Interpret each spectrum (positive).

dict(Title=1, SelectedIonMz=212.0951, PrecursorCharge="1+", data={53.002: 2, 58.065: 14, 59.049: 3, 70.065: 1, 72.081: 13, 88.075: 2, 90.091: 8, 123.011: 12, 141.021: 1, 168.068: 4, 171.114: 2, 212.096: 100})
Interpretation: Fragments with one fitting formula: 90.091 C4H12NO+, 88.075 C4H10NO+, 72.081 C4H10N+, 70.065 C4H8N+, 59.049 C3H7O+, 58.065 C3H8N+. tR 1 s.

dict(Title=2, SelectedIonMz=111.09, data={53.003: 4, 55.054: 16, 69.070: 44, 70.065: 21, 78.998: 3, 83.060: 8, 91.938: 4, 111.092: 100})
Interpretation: Fragments with one fitting formula: 83.060 C4H7N2+, 70.065 C4H8N+, 69.070 C5H9+, 55.054 C4H7+. tR 8 s.

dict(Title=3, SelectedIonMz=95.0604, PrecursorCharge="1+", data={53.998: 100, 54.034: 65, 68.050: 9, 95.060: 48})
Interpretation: Fragments with one fitting formula: 68.050 C4H6N+, 54.034 C3H4N+. tR 4 s.

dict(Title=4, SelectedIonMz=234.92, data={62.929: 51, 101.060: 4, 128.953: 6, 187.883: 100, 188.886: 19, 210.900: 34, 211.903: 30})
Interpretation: Reads as inorganic or metal-containing ion. tR 9 s.

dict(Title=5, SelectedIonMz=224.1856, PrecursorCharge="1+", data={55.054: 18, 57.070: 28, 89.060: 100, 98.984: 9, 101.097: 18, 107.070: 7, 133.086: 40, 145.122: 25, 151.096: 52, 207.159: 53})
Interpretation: Fragments with one fitting formula: 107.070 C4H11O3+. tR 1 s.

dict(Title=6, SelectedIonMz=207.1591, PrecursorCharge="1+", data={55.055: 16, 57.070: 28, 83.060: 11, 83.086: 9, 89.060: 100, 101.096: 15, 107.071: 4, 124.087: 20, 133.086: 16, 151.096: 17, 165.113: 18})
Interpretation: Fragments with one fitting formula: 165.113 C8H13N4+, 133.086 C6H13O3+, 124.087 C6H10N3+, 101.096 C6H13O+, 89.060 C4H9O2+, 83.060 C4H7N2+, 57.070 C4H9+. tR 17 s.

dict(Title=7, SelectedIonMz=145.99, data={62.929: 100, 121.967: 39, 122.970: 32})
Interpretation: Reads as inorganic or metal-containing ion. tR 13 s.

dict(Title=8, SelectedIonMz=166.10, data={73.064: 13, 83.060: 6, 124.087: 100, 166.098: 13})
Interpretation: Fragments with one fitting formula: 73.064 C4H9O+. tR 11 s.

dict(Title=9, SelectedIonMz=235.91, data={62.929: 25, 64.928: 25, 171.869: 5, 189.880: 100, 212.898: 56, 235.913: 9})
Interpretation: Reads as inorganic or metal-containing ion. tR 1 s.

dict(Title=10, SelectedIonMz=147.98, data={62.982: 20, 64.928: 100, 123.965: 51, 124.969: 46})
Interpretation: Reads as inorganic or metal-containing ion. tR 8 s.

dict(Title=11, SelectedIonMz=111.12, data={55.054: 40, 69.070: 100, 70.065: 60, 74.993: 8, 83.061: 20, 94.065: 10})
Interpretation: No confident match or formula. tR 6 s.

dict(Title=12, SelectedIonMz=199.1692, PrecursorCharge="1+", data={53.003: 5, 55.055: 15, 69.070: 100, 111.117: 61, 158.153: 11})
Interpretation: Fragments with one fitting formula: 111.117 C8H15+, 69.070 C5H9+. tR 2 s.

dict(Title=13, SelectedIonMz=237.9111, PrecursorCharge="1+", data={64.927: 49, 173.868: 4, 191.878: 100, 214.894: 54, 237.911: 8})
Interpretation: Reads as inorganic or metal-containing ion. tR 17 s.

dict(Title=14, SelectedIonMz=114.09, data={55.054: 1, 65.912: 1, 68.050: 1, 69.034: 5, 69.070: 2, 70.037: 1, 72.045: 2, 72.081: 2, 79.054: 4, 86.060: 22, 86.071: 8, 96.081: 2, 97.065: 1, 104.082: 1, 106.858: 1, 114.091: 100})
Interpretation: Fragments with one fitting formula: 96.081 C6H10N+, 86.071 C3H8N3+, 86.060 C4H8NO+, 72.081 C4H10N+, 72.045 C3H6NO+, 69.070 C5H9+, 69.034 C4H5O+, 55.054 C4H7+. tR 3 s.

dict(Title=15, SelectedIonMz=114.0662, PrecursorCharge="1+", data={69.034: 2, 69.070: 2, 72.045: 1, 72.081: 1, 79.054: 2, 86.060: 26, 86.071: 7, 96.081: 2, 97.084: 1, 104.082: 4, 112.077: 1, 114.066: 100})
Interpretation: Fragments with one fitting formula: 86.071 C3H8N3+, 86.060 C4H8NO+, 69.070 C5H9+, 69.034 C4H5O+. tR 1 s.

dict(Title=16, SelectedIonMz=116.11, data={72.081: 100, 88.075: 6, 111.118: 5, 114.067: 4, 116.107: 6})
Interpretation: No annotation. tR 7 s.

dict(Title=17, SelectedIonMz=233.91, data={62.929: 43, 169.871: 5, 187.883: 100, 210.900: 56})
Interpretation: Reads as inorganic or metal-containing ion. tR 1 s.

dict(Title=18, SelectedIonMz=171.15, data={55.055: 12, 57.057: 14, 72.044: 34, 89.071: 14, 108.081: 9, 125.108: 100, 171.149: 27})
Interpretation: Fragments with one fitting formula: 125.108 C7H13N2+, 89.071 C3H9N2O+, 72.044 C3H6NO+, 55.055 C4H7+. tR 6 s.

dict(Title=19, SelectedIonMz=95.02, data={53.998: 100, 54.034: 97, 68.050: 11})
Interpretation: Unknown. tR 10 s.

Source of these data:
Sample origin: Homo sapiens
Mass spectrometer: Q Exactive
Study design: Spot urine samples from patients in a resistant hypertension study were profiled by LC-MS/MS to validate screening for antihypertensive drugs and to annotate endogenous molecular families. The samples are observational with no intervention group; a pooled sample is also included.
Extract: chloroform/methanol/water (1:3:1)
Clinical group: resistant hypertension patients
Smoking: NonSmoker
Material: urine
Method: pHILIC, Q Exactive, positive mode MS/MS
Dataset: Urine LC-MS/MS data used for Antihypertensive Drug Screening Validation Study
